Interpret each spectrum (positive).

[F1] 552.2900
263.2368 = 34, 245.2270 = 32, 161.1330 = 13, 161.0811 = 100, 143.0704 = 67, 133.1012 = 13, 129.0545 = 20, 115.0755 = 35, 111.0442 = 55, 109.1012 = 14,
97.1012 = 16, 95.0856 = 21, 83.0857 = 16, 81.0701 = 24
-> Low-mass fragments fit 161.1330 C12H17+, 161.0811 C7H13O4+, 143.0704 C7H11O3+, 133.1012 C10H13+, 129.0545 C6H9O3+, 115.0755 C6H11O2+, 111.0442 C6H7O2+, 109.1012 C8H13+, 97.1012 C7H13+, 95.0856 C7H11+, 83.0857 C6H11+, 81.0701 C6H9+. Ranked ion formulas (unconfirmed): C31H42N3O4S+ (score 0.44, explains 100%). RT 695 s.

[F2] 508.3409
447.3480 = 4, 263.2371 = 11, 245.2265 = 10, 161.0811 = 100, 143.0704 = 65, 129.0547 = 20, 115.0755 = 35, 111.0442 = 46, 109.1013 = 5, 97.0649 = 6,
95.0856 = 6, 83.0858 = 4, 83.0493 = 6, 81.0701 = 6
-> Ranked ion formulas (unconfirmed): C25H51NO7P+ (score 0.63, explains 100%). The first would be C25H50NO7P as [M+H]+. Assuming C25H51NO7P+: peaks explained: 263.2371 C18H31O+, 245.2265 C18H29+, 161.0811 C7H13O4+, 143.0704 C7H11O3+, 129.0547 C6H9O3+, 115.0755 C6H11O2+, 111.0442 C6H7O2+, 109.1013 C8H13+, 97.0649 C6H9O+, 95.0856 C7H11+, 83.0858 C6H11+, 83.0493 C5H7O+, 81.0701 C6H9+. RT 689 s.

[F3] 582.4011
501.3219 = 75 [C30H45O6+ (C2H11NO2 lost)], 415.2852 = 23, 397.2744 = 59, 379.2635 = 23, 365.2485 = 33, 257.2267 = 100 [C19H29+], 191.1797 = 31 [C14H23+], 175.1485 = 17 [C13H19+], 163.1484 = 50 [C12H19+], 147.1173 = 20 [C11H15+],
133.1014 = 28 [C10H13+], 119.0857 = 31 [C9H11+], 109.1014 = 18 [C8H13+], 95.0857 = 19 [C7H11+]
-> Tentative composition C32H56NO8+. RT 689 s.

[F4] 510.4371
493.4110 = 17 [C27H57O7+ (NH3 lost)], 283.1747 = 16 [C12H27O7+], 177.1128 = 18, 161.0812 = 56 [C7H13O4+], 143.0706 = 33 [C7H11O3+], 133.0862 = 55, 129.0549 = 9 [C6H9O3+], 115.0755 = 23 [C6H11O2+], 111.0443 = 26 [C6H7O2+], 97.1015 = 11 [C7H13+],
95.0857 = 8 [C7H11+], 89.0599 = 100, 85.1015 = 14 [C6H13+], 83.0858 = 8 [C6H11+]
-> Tentatively CCCCCCCCCCCCCCCOCCOCCOCCOCCOCCOCCO or a related isomer (C27H56O7, [M+NH4]+). RT 695 s.
Structure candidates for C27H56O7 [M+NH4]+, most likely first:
- 27% CCCCCCCCCCCCCCCOCCOCCOCCOCCOCCOCCO
- 73% something else

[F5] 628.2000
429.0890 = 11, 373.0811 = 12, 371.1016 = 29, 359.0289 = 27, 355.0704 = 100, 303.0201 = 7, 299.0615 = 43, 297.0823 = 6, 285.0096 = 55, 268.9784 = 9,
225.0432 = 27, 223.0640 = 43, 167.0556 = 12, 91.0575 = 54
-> Likely siloxane background ion. RT 691 s.

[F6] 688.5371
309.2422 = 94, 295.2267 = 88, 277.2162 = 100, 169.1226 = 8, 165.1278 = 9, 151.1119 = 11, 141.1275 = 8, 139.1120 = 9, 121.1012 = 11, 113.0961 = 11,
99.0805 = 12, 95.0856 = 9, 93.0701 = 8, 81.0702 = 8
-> Ranked ion formulas (unconfirmed): C38H74NO9+ (score 0.81, explains 100%). The first would be C38H73NO9 as [M+H]+. Assuming C38H74NO9+: assigned ions: 309.2422 C19H33O3+, 295.2267 C18H31O3+, 277.2162 C18H29O2+, 169.1226 C10H17O2+, 165.1278 C11H17O+, 151.1119 C10H15O+, 141.1275 C9H17O+, 139.1120 C9H15O+, 121.1012 C9H13+, 113.0961 C7H13O+, 99.0805 C6H11O+, 95.0856 C7H11+, 93.0701 C7H9+, 81.0702 C6H9+. RT 688 s.

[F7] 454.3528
413.3051 = 12, 405.2999 = 58 [C25H41O4+ (CH7NO lost)], 373.2742 = 100 [C24H37O3+ (C2H11NO2 lost)], 345.2798 = 7 [C23H37O2+], 289.2154 = 5, 199.1685 = 2, 193.1226 = 3, 147.1173 = 2, 111.1171 = 3, 95.0858 = 2
-> Tentative composition C26H48NO5+. This ion alone may not settle the call. RT 703 s.

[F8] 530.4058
449.3277 = 11 [C27H45O5+ (C2H11NO2 lost)], 417.2998 = 2, 377.2687 = 3, 363.2537 = 56, 207.1383 = 100 [C13H19O2+], 178.0990 = 2, 165.0912 = 10 [C10H13O2+], 147.1170 = 2, 135.1169 = 2, 95.0856 = 2,
81.0700 = 2
-> Tentative composition C29H56NO7+. This scan alone may not settle the call. RT 686 s.

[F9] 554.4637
263.2370 = 32 [C18H31O+], 245.2266 = 32 [C18H29+], 161.0811 = 100 [C7H13O4+], 143.0705 = 56 [C7H11O3+], 133.0862 = 10, 129.0547 = 17 [C6H9O3+], 115.0756 = 21 [C6H11O2+], 111.0443 = 32 [C6H7O2+], 109.1015 = 11 [C8H13+], 97.1014 = 10 [C7H13+],
95.0857 = 13 [C7H11+], 89.0599 = 17, 83.0858 = 9 [C6H11+], 81.0702 = 15 [C6H9+]
-> Tentatively CCCCCCCCCCCCCCCOCCOCCOCCOCCOCCOCCOCCO or a related isomer (C29H60O8, [M+NH4]+). RT 694 s.
Structure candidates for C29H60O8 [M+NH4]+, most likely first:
- 27% CCCCCCCCCCCCCCCOCCOCCOCCOCCOCCOCCOCCO
- 73% something else

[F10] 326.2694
285.2980 = 100, 284.2953 = 11, 212.1647 = 76 [C12H22NO2+], 198.1493 = 4 [C11H20NO2+], 184.1333 = 9 [C10H18NO2+], 180.1386 = 13 [C11H18NO+], 168.1745 = 4 [C11H22N+], 152.1073 = 5 [C9H14NO+], 140.1436 = 53 [C9H18N+], 123.1169 = 9 [C9H15+],
107.0853 = 4, 95.0857 = 9 [C7H11+], 84.0444 = 4 [C4H6NO+], 81.0700 = 13 [C6H9+]
-> Tentative composition C19H36NO3+. RT 700 s.

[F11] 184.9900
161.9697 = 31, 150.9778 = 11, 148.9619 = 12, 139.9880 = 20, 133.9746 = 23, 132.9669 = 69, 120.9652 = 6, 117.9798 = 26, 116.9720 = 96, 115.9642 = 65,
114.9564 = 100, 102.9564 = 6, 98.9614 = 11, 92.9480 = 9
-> Likely inorganic or metal-containing ion. RT 700 s.

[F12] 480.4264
463.3978 = 21, 447.3462 = 3, 371.1630 = 16, 367.3001 = 3, 313.3081 = 3, 239.1486 = 23 [C10H23O6+], 177.1127 = 10, 151.0970 = 4, 133.0860 = 65, 109.1015 = 4,
97.1012 = 7 [C7H13+], 89.0598 = 100, 85.1014 = 20 [C6H13+], 83.0857 = 3
-> Tentatively 2-[2-[2-[2-(2-hexadecoxyethoxy)ethoxy]ethoxy]ethoxy]ethanol, CCCCCCCCCCCCCCCCOCCOCCOCCOCCOCCO or a related isomer (C26H54O6, [M+NH4]+). RT 712 s.
Structure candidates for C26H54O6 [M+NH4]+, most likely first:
- 69% 2-[2-[2-[2-(2-hexadecoxyethoxy)ethoxy]ethoxy]ethoxy]ethanol, CCCCCCCCCCCCCCCCOCCOCCOCCOCCOCCO
- 31% something else

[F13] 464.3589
429.2999 = 4, 415.2834 = 4, 365.2484 = 3, 265.1285 = 4, 233.1022 = 13 [C10H17O6+], 219.1747 = 12 [C15H23O+], 159.0655 = 100 [C7H11O4+], 133.0861 = 8, 115.0392 = 28 [C5H7O3+], 99.0442 = 23 [C5H7O2+],
95.0857 = 3, 89.0599 = 6, 87.0442 = 4, 85.1014 = 4 [C6H13+]
-> C24H50NO7+; most likely C24H46O7 as [M+NH4]+. No structure assigned. RT 683 s.

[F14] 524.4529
371.1628 = 7, 360.2658 = 6, 283.1747 = 9 [C12H27O7+], 177.1124 = 18, 175.1485 = 5 [C13H19+], 133.0858 = 54, 111.1174 = 5 [C8H15+], 107.0854 = 6 [C8H11+], 97.1012 = 5 [C7H13+], 95.0856 = 5 [C7H11+],
89.0598 = 100, 85.1014 = 19 [C6H13+], 83.0856 = 6 [C6H11+], 81.0701 = 8 [C6H9+]
-> Tentatively CCCCCCCCCCCCCCCCOCCOCCOCCOCCOCCOCCO or a related isomer (C28H58O7, [M+NH4]+). Class: Organooxygen compounds. RT 712 s.
Structure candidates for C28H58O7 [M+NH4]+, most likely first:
- 53% CCCCCCCCCCCCCCCCOCCOCCOCCOCCOCCOCCO
- 47% something else

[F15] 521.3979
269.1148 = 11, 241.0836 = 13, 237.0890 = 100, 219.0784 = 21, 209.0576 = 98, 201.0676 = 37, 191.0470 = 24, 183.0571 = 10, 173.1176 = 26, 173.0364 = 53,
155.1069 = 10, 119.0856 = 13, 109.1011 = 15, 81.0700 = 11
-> Low-mass fragments fit 173.1176 C9H17O3+, 155.1069 C9H15O2+, 119.0856 C9H11+, 109.1011 C8H13+, 81.0700 C6H9+. Ranked ion formulas (unconfirmed): C28H58O6P+ (score 0.40, explains 97%). RT 700 s.

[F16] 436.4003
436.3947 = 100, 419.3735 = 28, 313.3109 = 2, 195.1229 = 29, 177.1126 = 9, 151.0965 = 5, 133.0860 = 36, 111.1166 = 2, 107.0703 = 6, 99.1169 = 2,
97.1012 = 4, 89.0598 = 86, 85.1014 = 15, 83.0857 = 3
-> Neutral losses: NH3 to 419.3735. Low-mass fragments fit 151.0965 C6H15O4+, 133.0860 C6H13O3+, 107.0703 C4H11O3+, 89.0598 C4H9O2+, 85.1014 C6H13+. RT 713 s.

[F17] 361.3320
311.2726 = 3, 177.1275 = 2, 151.0967 = 35 [C6H15O4+], 135.0804 = 3, 133.0862 = 19, 129.0181 = 5, 121.1012 = 2, 107.0701 = 6 [C4H11O3+], 105.0699 = 2, 97.1012 = 2,
89.0599 = 100, 85.1014 = 18 [C6H13+], 83.0857 = 5 [C6H11+], 81.0700 = 2
-> [M+H]+ of C21H44O4; probably 2-[2-(2-pentadecoxyethoxy)ethoxy]ethanol, CCCCCCCCCCCCCCCOCCOCCOCCO or a near isomer. Class: Organooxygen compounds. RT 697 s.
Structure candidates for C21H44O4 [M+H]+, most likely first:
- 73% 2-[2-(2-pentadecoxyethoxy)ethoxy]ethanol, CCCCCCCCCCCCCCCOCCOCCOCCO
- 27% something else

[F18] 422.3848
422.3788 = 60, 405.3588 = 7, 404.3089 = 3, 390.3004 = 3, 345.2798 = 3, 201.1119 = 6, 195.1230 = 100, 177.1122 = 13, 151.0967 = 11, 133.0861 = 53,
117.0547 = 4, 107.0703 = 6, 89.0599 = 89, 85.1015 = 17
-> Low-mass fragments fit 151.0967 C6H15O4+, 133.0861 C6H13O3+, 107.0703 C4H11O3+, 89.0599 C4H9O2+, 85.1015 C6H13+. RT 692 s.

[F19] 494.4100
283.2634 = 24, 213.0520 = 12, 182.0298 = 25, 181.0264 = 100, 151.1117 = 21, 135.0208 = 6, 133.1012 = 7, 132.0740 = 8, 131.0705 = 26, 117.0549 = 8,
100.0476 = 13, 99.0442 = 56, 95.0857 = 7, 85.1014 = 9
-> Low-mass fragments fit 151.1117 C10H15O+, 133.1012 C10H13+, 131.0705 C6H11O3+, 117.0549 C5H9O3+, 99.0442 C5H7O2+, 95.0857 C7H11+, 85.1014 C6H13+. RT 687 s.

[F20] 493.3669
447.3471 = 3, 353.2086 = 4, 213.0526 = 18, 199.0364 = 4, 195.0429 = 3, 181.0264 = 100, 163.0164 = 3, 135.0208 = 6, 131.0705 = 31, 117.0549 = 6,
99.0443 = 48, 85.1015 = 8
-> Ranked ion formulas (unconfirmed): C26H54O6P+ (score 0.53, explains 88%). The first would be C26H53O6P as [M+H]+. Assuming C26H54O6P+: peaks explained: 353.2086 C16H34O6P+, 213.0526 C6H14O6P+, 181.0264 C5H10O5P+, 135.0208 C4H8O3P+, 131.0705 C6H11O3+, 117.0549 C5H9O3+, 99.0443 C5H7O2+, 85.1015 C6H13+. RT 686 s.

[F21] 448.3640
430.3013 = 10, 299.2216 = 100, 187.0966 = 19 [C9H15O4+], 173.1540 = 42 [C10H21O2+], 169.0866 = 6 [C9H13O3+], 147.0653 = 32 [C6H11O4+], 129.0547 = 40 [C6H9O3+], 117.0911 = 9 [C6H13O2+], 117.0551 = 6 [C5H9O3+], 115.1119 = 27 [C7H15O+],
111.1169 = 10 [C8H15+], 111.0442 = 46 [C6H7O2+], 101.0599 = 31 [C5H9O2+], 83.0494 = 5 [C5H7O+]
-> C24H50NO6+; most likely C24H46O6 as [M+NH4]+. No structure assigned. RT 687 s.

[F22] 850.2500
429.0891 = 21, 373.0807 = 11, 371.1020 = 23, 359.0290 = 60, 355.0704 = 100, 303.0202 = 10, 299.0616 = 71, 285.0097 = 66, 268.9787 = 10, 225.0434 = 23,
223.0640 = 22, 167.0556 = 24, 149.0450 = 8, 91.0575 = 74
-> Likely siloxane background ion. RT 695 s.

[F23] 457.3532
447.3466 = 8, 425.3061 = 4, 421.3105 = 26, 389.2871 = 5, 259.1905 = 5 [C14H27O4+], 199.1700 = 6 [C12H23O2+], 147.0654 = 100 [C6H11O4+], 129.0548 = 99 [C6H9O3+], 111.1170 = 82 [C8H15+], 111.0442 = 64 [C6H7O2+],
101.0599 = 56 [C5H9O2+], 95.0854 = 4 [C7H11+], 83.0857 = 11 [C6H11+], 83.0493 = 9 [C5H7O+]
-> C26H49O6+; most likely C26H48O6 as [M+H]+. No structure assigned. Class: Fatty Acyls. RT 701 s.

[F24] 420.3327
221.1024 = 6 [C9H17O6+], 204.1386 = 11 [C13H18NO+], 189.0761 = 21 [C8H13O5+], 159.0655 = 66 [C7H11O4+], 133.0499 = 2, 115.0391 = 100 [C5H7O3+], 101.0234 = 3, 99.0442 = 24 [C5H7O2+], 89.0599 = 25, 87.0442 = 9 [C4H7O2+],
85.1015 = 5 [C6H13+]
-> C22H46NO6+; most likely C22H42O6 as [M+NH4]+. No structure assigned. This scan alone may not settle the call. RT 683 s.

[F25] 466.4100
449.3848 = 8 [C25H53O6+ (NH3 lost)], 417.2997 = 28, 385.2739 = 11, 367.2638 = 13, 331.2282 = 6, 239.1491 = 40 [C10H23O6+], 177.1125 = 12, 151.0971 = 7 [C6H15O4+], 133.0862 = 63, 111.1173 = 9 [C8H15+],
109.1013 = 6 [C8H13+], 95.0858 = 10 [C7H11+], 89.0599 = 100, 85.1014 = 16 [C6H13+]
-> Tentatively CCCCCCCCCCCCCCCOCCOCCOCCOCCOCCO or a related isomer (C25H52O6, [M+NH4]+). Class: Organooxygen compounds. RT 693 s.
Structure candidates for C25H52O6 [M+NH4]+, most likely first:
- 34% CCCCCCCCCCCCCCCOCCOCCOCCOCCOCCO
- 66% something else

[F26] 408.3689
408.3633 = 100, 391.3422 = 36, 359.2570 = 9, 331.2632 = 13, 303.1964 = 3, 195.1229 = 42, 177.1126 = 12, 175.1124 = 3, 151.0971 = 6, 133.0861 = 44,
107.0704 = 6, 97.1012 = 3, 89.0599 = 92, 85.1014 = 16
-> Neutral losses: NH3 to 391.3422. Low-mass fragments fit 151.0971 C6H15O4+, 133.0861 C6H13O3+, 107.0704 C4H11O3+, 89.0599 C4H9O2+, 85.1014 C6H13+. RT 682 s.

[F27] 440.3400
391.2851 = 100 [C24H39O4+ (CH7NO lost)], 359.2566 = 25, 327.2322 = 7 [C22H31O2+], 305.2106 = 18, 263.1042 = 13, 201.1121 = 15 [C10H17O4+], 161.1332 = 7 [C12H17+], 147.1171 = 6 [C11H15+], 135.0805 = 10 [C9H11O+], 133.1014 = 13 [C10H13+],
111.0445 = 10 [C6H7O2+], 107.0859 = 11 [C8H11+], 95.0857 = 14 [C7H11+], 81.0701 = 15 [C6H9+]
-> C25H46NO5+; most likely C25H42O5 as [M+NH4]+. No structure assigned. RT 685 s.

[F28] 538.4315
538.4312 = 8 [precursor], 311.1699 = 12 [C13H27O8+], 177.1124 = 3, 161.0816 = 9 [C7H13O4+], 133.0860 = 9, 117.0548 = 100 [C5H9O3+], 95.0857 = 4, 89.0599 = 20, 85.1013 = 6 [C6H13+]
-> [M+NH4]+ of C28H56O8; probably CCCCCCCCCCCCCCCOCCOCCOCCOCCOCCOCC(=O)OC or a near isomer. Class: Carboxylic acids and derivatives. RT 705 s.
Structure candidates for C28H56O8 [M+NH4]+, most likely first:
- 72% CCCCCCCCCCCCCCCOCCOCCOCCOCCOCCOCC(=O)OC
- 28% something else

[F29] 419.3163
419.3148 = 100 [precursor], 387.2944 = 22, 207.1383 = 11 [C13H19O2+], 191.1067 = 10 [C12H15O2+], 177.1278 = 18 [C12H17O+], 135.0804 = 16 [C9H11O+], 133.1015 = 10 [C10H13+], 119.0857 = 10 [C9H11+], 109.0649 = 8 [C7H9O+], 107.0858 = 10 [C8H11+],
105.0702 = 9 [C8H9+], 95.0856 = 13 [C7H11+], 93.0700 = 9 [C7H9+], 81.0701 = 11 [C6H9+]
-> The ion is C26H43O4+. RT 705 s.

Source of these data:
Source given for the study: environmental samples
Instrument: Q Exactive
Study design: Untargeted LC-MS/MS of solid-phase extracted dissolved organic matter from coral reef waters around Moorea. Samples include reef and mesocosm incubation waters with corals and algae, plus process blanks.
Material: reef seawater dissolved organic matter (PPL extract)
Setting: coral reef, Moorea
Extract: solid-phase extraction (PPL)
Study: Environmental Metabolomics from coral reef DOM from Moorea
